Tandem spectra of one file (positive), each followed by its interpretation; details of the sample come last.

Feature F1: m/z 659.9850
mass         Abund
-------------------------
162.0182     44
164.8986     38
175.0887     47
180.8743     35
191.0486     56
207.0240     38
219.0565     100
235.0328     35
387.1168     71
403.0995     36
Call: Likely inorganic or metal-containing ion. A better scan would help confirm this. Estimated probability 0.76. Retention 15 s.

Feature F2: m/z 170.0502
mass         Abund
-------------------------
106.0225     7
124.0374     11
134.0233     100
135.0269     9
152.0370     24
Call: Reads as calcium adduct ion (CaC6H12NO2+). Estimated probability 0.59. Retention 22 s.

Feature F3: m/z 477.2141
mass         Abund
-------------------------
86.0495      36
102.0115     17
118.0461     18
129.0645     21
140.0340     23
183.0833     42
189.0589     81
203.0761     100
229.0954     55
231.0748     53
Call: By mass alone: 140.0340 C6H6NO3+. Retention 49 s.

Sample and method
Sample origin: Paenibacillus peoriae
Instrument: impact HD
Study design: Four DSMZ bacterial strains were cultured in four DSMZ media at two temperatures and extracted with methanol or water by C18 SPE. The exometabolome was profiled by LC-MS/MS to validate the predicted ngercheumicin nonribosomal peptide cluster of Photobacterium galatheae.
Extract: water
Strain: DSM 8320
Setting: growth temperature 28 C
Medium: DSMZ medium 1
Study: Untargeted LC-MS/MS bacterial exometabolome
